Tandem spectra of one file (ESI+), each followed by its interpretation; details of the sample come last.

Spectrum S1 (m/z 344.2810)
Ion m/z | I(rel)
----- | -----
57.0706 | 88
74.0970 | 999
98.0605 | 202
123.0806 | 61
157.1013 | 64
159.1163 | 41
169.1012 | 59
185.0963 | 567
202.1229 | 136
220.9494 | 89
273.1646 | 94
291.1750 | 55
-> Fragments with one fitting formula: 123.0806 C8H11O+, 98.0605 C5H8NO+, 74.0970 C4H12N+, 57.0706 C4H9+. Formula: undetermined. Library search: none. Observed at 7.4 min.

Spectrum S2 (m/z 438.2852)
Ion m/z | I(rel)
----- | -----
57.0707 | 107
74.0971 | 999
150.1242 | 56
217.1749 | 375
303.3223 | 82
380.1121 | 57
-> Best ion formula, uncertain: C24H40NO6+. A better scan would help confirm this. Observed at 7.7 min.
Peaks:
57.0707: C4H9+
74.0971: C4H12N+

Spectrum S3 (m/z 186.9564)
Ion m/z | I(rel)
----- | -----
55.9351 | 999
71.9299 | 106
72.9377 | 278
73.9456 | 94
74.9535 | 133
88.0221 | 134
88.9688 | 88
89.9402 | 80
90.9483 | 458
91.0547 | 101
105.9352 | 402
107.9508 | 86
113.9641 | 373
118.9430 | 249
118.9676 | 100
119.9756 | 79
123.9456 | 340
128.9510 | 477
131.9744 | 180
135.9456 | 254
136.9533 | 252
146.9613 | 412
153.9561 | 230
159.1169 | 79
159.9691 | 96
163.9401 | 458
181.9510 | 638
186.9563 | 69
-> Reads as inorganic or metal-containing ion. Observed at 7.8 min.

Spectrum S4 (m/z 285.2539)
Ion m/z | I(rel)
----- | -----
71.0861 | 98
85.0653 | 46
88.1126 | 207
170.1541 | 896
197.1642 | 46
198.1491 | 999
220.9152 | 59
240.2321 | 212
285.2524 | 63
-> [M+H]+ of C16H32N2O2; best candidate, uncertain: N,N'-dipentylhexanediamide, CCCCCNC(=O)CCCCC(=O)NCCCCC. Observed at 7.5 min.
Possible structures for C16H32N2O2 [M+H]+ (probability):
N,N'-dipentylhexanediamide, CCCCCNC(=O)CCCCC(=O)NCCCCC 0.58
N,N'-bis(3-methylbutyl)hexanediamide, CC(C)CCNC(=O)CCCCC(=O)NCCC(C)C 0.06
not listed 0.36
Peaks:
71.0861: C5H11+
85.0653: C5H9O+
88.1126: C5H14N+
170.1541: C10H20NO+
198.1491: C11H20NO2+ loss of C5H13N
240.2321: C15H30NO+ loss of CH3NO
285.2524: precursor

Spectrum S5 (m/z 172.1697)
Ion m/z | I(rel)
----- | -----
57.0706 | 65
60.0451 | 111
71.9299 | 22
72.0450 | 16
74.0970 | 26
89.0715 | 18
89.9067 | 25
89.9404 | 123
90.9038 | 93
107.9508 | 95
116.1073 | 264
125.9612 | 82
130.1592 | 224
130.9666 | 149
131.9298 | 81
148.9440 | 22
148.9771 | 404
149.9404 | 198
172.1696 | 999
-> Ion formula C10H22NO+; adduct and structure open. Observed at 7.5 min.

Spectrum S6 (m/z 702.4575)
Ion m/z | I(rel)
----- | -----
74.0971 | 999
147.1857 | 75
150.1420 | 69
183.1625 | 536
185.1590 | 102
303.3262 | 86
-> Fragments with one fitting formula: 74.0971 C4H12N+. Tentative formulas, best first: C40H64NO9+, score 0.30. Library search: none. Observed at 7.6 min.

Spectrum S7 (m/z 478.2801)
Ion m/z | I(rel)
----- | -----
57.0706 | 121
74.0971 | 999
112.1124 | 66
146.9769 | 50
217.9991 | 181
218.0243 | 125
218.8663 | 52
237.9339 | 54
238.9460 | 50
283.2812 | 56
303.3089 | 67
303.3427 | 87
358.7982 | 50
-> Fragments with one fitting formula: 112.1124 C7H14N+, 74.0971 C4H12N+. Formula: undetermined. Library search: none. Observed at 7.3 min.

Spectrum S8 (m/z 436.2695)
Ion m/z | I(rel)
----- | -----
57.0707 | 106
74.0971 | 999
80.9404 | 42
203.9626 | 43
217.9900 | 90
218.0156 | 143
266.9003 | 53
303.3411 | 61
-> Best ion formula, uncertain: C24H38NO6+. A better scan would help confirm this. Observed at 7.6 min.
Peaks:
57.0707: C4H9+
74.0971: C4H12N+

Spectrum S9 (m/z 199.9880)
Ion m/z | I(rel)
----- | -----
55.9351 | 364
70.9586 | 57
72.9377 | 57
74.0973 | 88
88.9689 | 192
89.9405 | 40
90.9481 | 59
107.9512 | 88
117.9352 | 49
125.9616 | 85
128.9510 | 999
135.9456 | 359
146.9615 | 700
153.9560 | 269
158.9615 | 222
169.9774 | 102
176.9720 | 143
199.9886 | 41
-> Reads as inorganic or metal-containing ion. Observed at 7.4 min.

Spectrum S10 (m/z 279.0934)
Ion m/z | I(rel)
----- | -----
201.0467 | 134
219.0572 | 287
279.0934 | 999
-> Best structure, with high confidence: Triphenylphosphine oxide, O=P(c1ccccc1)(c1ccccc1)c1ccccc1 (C18H15OP, [M+H]+). Observed at 7.8 min.

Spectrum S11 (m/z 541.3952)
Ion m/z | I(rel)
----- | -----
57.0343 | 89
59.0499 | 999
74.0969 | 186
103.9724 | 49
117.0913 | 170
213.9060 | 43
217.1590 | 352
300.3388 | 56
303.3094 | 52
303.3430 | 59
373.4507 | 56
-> [M+H]+ of C27H56O10; best candidate, uncertain: PPG (9), CC(O)COC(C)COC(C)COC(C)COC(C)COC(C)COC(C)COC(C)COC(C)CO. Likely class: Organooxygen compounds. Observed at 7.6 min.
Possible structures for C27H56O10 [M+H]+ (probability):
PPG (9), CC(O)COC(C)COC(C)COC(C)COC(C)COC(C)COC(C)COC(C)COC(C)CO 0.69
not listed 0.31
Peaks:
57.0343: C3H5O+
59.0499: C3H7O+
117.0913: C6H13O2+
217.1590: C15H21O+

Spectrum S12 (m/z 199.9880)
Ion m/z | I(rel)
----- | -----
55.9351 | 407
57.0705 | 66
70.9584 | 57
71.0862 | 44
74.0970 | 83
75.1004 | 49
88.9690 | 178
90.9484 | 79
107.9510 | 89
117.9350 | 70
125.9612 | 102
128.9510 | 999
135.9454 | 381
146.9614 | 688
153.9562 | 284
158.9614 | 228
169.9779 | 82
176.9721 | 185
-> Reads as inorganic or metal-containing ion. Observed at 7.8 min.

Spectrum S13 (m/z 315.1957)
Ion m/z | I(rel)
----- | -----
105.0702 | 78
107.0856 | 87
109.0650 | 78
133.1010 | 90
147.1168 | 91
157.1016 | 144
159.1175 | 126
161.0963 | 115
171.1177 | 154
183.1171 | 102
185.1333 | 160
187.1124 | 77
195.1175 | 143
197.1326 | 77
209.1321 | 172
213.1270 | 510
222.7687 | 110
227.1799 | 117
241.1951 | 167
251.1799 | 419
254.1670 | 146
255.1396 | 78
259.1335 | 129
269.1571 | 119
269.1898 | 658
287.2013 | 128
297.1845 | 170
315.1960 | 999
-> Ion formula C20H27O3+; adduct and structure open. Observed at 7.6 min.
Peaks:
105.0702: C8H9+
107.0856: C8H11+
109.0650: C7H9O+
133.1010: C10H13+
147.1168: C11H15+
157.1016: C12H13+
159.1175: C12H15+
161.0963: C11H13O+
171.1177: C13H15+
183.1171: C14H15+
185.1333: C14H17+
187.1124: C13H15O+
195.1175: C15H15+
197.1326: C15H17+
209.1321: C16H17+
227.1799: C17H23+ loss of C3H4O3
241.1951: C18H25+ loss of C2H2O3
251.1799: C19H23+ loss of CH2O2 + H2O
254.1670: C18H22O+•
255.1396: C17H19O2+ loss of C3H8O
259.1335: C16H19O3+ loss of C4H8
287.2013: C19H27O2+ loss of CO
315.1960: precursor

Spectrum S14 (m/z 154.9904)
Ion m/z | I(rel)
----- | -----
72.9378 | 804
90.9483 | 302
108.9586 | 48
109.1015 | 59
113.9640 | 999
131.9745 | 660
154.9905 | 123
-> Reads as inorganic or metal-containing ion. Observed at 7.4 min.

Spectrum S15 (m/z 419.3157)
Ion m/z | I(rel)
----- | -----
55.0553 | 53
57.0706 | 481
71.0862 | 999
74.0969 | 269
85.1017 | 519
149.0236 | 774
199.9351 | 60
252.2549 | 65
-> C26H43O4+; most likely C26H42O4 as [M+H]+. No structure assigned. Observed at 7.6 min.
Possible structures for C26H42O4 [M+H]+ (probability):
Diisononyl phthalate, CC(C)CCCCCCOC(=O)c1ccccc1C(=O)OCCCCCCC(C)C 0.30
Bis(3,5,5-trimethylhexyl) phthalate, CC(CCOC(=O)c1ccccc1C(=O)OCCC(C)CC(C)(C)C)CC(C)(C)C 0.05
bis(2,4-dimethylheptyl) benzene-1,2-dicarboxylate, CCCC(C)CC(C)COC(=O)c1ccccc1C(=O)OCC(C)CC(C)CCC 0.03
not listed 0.62
Peaks:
55.0553: C4H7+
57.0706: C4H9+
71.0862: C5H11+
85.1017: C6H13+
149.0236: C8H5O3+

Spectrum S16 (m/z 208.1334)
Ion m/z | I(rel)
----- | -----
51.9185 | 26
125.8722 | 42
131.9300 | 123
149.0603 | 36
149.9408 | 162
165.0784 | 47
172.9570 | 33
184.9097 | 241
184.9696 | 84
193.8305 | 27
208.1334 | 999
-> Reads as inorganic or metal-containing ion. Observed at 7.3 min.

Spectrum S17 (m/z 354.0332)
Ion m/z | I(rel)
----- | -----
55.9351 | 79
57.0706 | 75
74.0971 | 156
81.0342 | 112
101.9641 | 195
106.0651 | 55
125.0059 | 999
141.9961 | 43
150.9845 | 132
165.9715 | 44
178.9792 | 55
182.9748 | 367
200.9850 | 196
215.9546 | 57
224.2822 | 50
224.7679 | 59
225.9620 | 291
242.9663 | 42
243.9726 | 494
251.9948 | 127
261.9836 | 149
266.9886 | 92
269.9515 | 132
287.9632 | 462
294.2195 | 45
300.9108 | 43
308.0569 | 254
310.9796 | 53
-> Reads as inorganic or metal-containing ion. Observed at 7.7 min.

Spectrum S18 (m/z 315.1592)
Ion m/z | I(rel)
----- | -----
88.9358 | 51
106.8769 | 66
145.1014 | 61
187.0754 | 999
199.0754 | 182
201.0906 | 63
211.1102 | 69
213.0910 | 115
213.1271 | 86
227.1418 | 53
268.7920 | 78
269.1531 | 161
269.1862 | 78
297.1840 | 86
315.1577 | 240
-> [M+H]+ of C19H22O4; best candidate, uncertain: CC(=O)c1ccc2c(c1)C(=O)CC1C(C)(C(=O)O)CCCC21C. Observed at 7.7 min.
Possible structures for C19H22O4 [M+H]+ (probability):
CC(=O)c1ccc2c(c1)C(=O)CC1C(C)(C(=O)O)CCCC21C 0.54
not listed 0.46
Peaks:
145.1014: C11H13+
187.0754: C12H11O2+
199.0754: C13H11O2+
213.0910: C14H13O2+
213.1271: C15H17O+
315.1577: precursor

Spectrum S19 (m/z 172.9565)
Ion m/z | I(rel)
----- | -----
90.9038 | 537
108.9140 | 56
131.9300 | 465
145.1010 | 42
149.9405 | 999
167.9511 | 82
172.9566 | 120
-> Reads as inorganic or metal-containing ion. Observed at 7.8 min.

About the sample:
Source given for the study: environmental samples
Acquired on: Q Exactive HF
Preparation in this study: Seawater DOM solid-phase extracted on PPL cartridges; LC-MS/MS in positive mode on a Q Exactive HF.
Method: LC-MS/MS positive mode, Q Exactive HF
Material: seawater dissolved organic matter
Extract: PPL solid-phase extraction
Setting: incubation experiment E2
Study: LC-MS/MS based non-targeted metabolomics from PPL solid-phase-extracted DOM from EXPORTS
